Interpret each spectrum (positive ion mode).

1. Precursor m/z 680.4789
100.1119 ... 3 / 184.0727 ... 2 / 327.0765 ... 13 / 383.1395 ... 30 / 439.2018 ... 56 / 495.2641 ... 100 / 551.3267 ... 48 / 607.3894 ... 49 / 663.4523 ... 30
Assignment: Tentatively Tris(2,4-di-tert-butylphenyl)phosphate, CC(C)(C)c1ccc(OP(=O)(Oc2ccc(C(C)(C)C)cc2C(C)(C)C)Oc2ccc(C(C)(C)C)cc2C(C)(C)C)c(C(C)(C)C)c1 (C42H63O4P, [M+NH4]+). Class: Organic phosphoric acids and derivatives. (p = 0.53). RT = 648 s.
Chance of each structure for C42H63O4P [M+NH4]+: Tris(2,4-di-tert-butylphenyl)phosphate, CC(C)(C)c1ccc(OP(=O)(Oc2ccc(C(C)(C)C)cc2C(C)(C)C)Oc2ccc(C(C)(C)C)cc2C(C)(C)C)c(C(C)(C)C)c1 (53%); none of these (47%)
Annotated peaks: 663.4523 = C42H64O4P+ loss of NH3; 607.3894 = C38H56O4P+ loss of C4H11N; 551.3267 = C34H48O4P+; 495.2641 = C30H40O4P+; 439.2018 = C26H32O4P+; 383.1395 = C22H24O4P+; 327.0765 = C18H16O4P+

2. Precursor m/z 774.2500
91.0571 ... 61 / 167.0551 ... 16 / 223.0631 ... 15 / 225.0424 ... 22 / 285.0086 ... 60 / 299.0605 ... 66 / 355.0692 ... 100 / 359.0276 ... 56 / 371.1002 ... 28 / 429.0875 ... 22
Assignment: Likely siloxane background ion. (p = 0.95). RT = 673 s

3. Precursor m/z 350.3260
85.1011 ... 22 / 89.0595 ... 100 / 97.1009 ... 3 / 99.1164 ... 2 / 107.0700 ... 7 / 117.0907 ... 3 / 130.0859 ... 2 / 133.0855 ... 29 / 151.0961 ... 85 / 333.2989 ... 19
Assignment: [M+NH4]+ of C19H40O4; a weak lead is 2-[2-(2-tridecoxyethoxy)ethoxy]ethanol, CCCCCCCCCCCCCOCCOCCOCCO or something close to it. Class: Organooxygen compounds. (p = 0.56). RT = 667 s.
Chance of each structure for C19H40O4 [M+NH4]+: 2-[2-(2-tridecoxyethoxy)ethoxy]ethanol, CCCCCCCCCCCCCOCCOCCOCCO (56%); 2-[2-[2-(11-methyldodecoxy)ethoxy]ethoxy]ethanol, CC(C)CCCCCCCCCCOCCOCCOCCO (7%); none of these (37%)
Annotated peaks: 333.2989 = C19H41O4+ loss of NH3; 151.0961 = C6H15O4+; 107.0700 = C4H11O3+; 85.1011 = C6H13+

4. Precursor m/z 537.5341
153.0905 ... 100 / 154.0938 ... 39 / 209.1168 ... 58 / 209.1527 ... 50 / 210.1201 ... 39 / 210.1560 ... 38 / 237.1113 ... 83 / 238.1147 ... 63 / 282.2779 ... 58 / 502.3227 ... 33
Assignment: [M+H]+ of C34H68N2O2; a weak lead is N-[2-(hexadecanoylamino)ethyl]hexadecanamide, CCCCCCCCCCCCCCCC(=O)NCCNC(=O)CCCCCCCCCCCCCCC or something close to it. Some main peaks are unassigned, so the spectrum may be mixed. RT = 657 s

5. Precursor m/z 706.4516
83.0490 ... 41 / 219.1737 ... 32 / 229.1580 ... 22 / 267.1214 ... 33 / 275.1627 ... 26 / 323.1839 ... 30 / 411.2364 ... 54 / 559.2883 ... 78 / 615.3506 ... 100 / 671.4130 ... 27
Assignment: Tentative composition C39H64NO10+. (p = 0.64). RT = 645 s.
Annotated peaks: 671.4130 = C39H59O9+ loss of H2O + NH3; 411.2364 = C22H35O7+; 323.1839 = C18H27O5+; 275.1627 = C17H23O3+; 267.1214 = C14H19O5+; 229.1580 = C16H21O+; 219.1737 = C15H23O+; 83.0490 = C5H7O+

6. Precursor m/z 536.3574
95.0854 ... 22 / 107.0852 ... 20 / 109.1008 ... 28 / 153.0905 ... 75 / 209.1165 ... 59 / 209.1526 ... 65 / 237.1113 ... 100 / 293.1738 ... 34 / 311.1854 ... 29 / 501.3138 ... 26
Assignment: Likely formula C30H46O7 ([M+NH4]+, ion C30H50NO7+). (p = 0.82). RT = 666 s.
Annotated peaks: 311.1854 = C17H27O5+; 293.1738 = C17H25O4+; 237.1113 = C13H17O4+; 209.1526 = C13H21O2+; 209.1165 = C12H17O3+; 153.0905 = C9H13O2+; 109.1008 = C8H13+; 107.0852 = C8H11+; 95.0854 = C7H11+

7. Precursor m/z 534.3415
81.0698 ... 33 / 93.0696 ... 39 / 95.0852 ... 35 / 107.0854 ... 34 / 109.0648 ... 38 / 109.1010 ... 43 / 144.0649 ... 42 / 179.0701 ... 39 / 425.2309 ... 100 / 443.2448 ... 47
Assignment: Tentative composition C30H48NO7+. (p = 0.60). RT = 646 s.
Annotated peaks: 179.0701 = C10H11O3+; 144.0649 = C6H10NO3+; 109.1010 = C8H13+; 109.0648 = C7H9O+; 107.0854 = C8H11+; 95.0852 = C7H11+; 93.0696 = C7H9+; 81.0698 = C6H9+

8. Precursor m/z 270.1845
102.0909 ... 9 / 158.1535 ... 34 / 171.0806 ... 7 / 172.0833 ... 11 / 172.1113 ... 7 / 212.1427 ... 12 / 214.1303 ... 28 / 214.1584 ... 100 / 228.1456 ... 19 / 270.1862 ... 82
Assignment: Tentative composition C18H24NO+. (p = 0.87). RT = 646 s.
Chance of each structure for C18H25NO2 [M+H-H2O]+: Allylprodine, C=CCC1CN(C)CCC1(OC(=O)CC)c1ccccc1 (30%); none of these (70%)
Annotated peaks: 270.1862 = C18H24NO+ precursor; 214.1584 = C15H20N+ loss of C3H4O; 212.1427 = C15H18N+ loss of C3H6O; 172.1113 = C12H14N+ loss of C6H10O; 171.0806 = C12H11O+ loss of C6H13N; 102.0909 = C5H12NO+
